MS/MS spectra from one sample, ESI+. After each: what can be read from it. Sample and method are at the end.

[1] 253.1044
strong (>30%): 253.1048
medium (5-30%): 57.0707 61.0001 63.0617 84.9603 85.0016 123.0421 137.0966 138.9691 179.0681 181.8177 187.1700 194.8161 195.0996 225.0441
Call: Tentative composition C11H18NaO5+. The call may need more than this one scan.

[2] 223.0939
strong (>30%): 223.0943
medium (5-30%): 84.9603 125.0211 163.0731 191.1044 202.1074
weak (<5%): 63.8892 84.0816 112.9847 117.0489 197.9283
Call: Neutral losses: C2H4O2 to 163.0731. No formula scored well. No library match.

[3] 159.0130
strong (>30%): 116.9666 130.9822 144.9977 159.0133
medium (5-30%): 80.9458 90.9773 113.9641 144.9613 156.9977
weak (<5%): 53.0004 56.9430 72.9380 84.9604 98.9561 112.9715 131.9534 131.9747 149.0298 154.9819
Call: Likely inorganic or metal-containing ion.

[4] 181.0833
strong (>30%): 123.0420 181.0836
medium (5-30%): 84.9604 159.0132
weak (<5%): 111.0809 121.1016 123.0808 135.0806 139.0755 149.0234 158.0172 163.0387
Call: Tentative composition C8H14NaO3+.
Candidates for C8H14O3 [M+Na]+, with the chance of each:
  1-hydroxypropyl 2-methylbut-2-enoate, CC=C(C)C(=O)OC(O)CC (0.27)
  4-hydroxy-4-methylheptane-2,6-dione, CC(=O)CC(C)(O)CC(C)=O (0.09)
  1-hydroxypropyl 3-methylbut-2-enoate, CCC(O)OC(=O)C=C(C)C (0.07)
  6-hydroxy-6-methylheptane-2,4-dione, CC(=O)CC(=O)CC(C)(C)O (0.06)
  none of these (0.51)

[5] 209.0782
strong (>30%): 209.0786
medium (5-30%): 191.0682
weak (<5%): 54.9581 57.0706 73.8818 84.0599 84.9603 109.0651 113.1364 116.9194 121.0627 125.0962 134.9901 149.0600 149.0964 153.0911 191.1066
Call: Neutral losses: H2O to 191.0682. Fragment formulas: 191.0682 C9H12NaO3+, 149.0600 C9H9O2+, 57.0706 C4H9+. Tentative composition C9H14NaO4+.
Candidates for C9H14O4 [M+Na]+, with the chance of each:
  (4-acetyl-3-methyloxolan-2-yl) acetate, CC(=O)OC1OCC(C(C)=O)C1C (0.12)
  COC(=O)CC1(O)CCC(=O)CC1 (0.07)
  none of these (0.81)

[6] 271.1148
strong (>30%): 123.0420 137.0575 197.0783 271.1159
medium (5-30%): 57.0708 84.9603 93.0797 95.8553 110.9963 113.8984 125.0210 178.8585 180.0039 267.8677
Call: Small ions: 57.0708 C4H9+. No formula scored well. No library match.

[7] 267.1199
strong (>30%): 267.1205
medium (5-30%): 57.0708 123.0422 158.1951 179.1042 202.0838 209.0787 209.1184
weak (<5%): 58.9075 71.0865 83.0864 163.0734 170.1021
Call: Assigned ions: 209.0787 C9H14NaO4+, 179.1042 C9H16NaO2+, 123.0422 C5H8NaO2+. Tentative composition C12H20NaO5+.

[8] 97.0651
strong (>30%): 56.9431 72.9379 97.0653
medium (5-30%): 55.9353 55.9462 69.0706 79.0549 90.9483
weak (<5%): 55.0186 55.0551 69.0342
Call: Neutral losses: H2O to 79.0549, CO to 69.0706. Tentative composition C6H9O+. The call may need more than this one scan. Some main peaks are unassigned, so the spectrum may be mixed.

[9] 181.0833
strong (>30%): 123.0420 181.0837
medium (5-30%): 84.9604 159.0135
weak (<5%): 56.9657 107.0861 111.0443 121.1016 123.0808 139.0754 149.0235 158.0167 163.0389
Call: Tentative composition C8H14NaO3+.
Candidates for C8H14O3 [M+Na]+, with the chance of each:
  1-hydroxypropyl 2-methylbut-2-enoate, CC=C(C)C(=O)OC(O)CC (0.14)
  4-hydroxy-4-methylheptane-2,6-dione, CC(=O)CC(C)(O)CC(C)=O (0.09)
  1-hydroxypropyl 3-methylbut-2-enoate, CCC(O)OC(=O)C=C(C)C (0.07)
  6-hydroxy-6-methylheptane-2,4-dione, CC(=O)CC(=O)CC(C)(C)O (0.06)
  none of these (0.64)

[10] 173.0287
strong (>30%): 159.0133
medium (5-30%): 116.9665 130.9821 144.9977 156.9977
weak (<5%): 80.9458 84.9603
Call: Probably not a sample metabolite as such: magnesium adduct ion, MgC4H6N4ONa+.

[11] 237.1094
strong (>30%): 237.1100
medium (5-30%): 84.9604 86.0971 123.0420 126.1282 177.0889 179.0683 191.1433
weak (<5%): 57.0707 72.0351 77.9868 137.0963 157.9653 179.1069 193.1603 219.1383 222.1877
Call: Neutral losses: C2H4O2 to 177.0889. Small ions: 57.0707 C4H9+. No formula scored well. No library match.

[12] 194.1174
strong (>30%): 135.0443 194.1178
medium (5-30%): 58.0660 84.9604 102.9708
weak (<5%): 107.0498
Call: Neutral losses: C3H9N to 135.0443. Peaks explained: 135.0443 C8H7O2+, 107.0498 C7H7O+, 58.0660 C3H8N+. [M]+ of C11H16NO2; best candidate, uncertain: (4-carboxyphenyl)methyl-trimethylazanium, C[N+](C)(C)Cc1ccc(C(=O)O)cc1.
Candidates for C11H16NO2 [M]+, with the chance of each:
  (4-carboxyphenyl)methyl-trimethylazanium, C[N+](C)(C)Cc1ccc(C(=O)O)cc1 (0.53)
  (3-carboxyphenyl)methyl-trimethylazanium, C[N+](C)(C)Cc1cccc(C(=O)O)c1 (0.05)
  none of these (0.42)

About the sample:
Acquired on: Q Exactive
Preparation in this study: Chemical standards in a 96-well plate analysed by LC-MS/MS on a Q Exactive, positive mode.
This injection: run type: standard; method: positive mode, Q Exactive; material: chemical standard
Data set: MSMS-Chooser - GNPS00004
MassIVE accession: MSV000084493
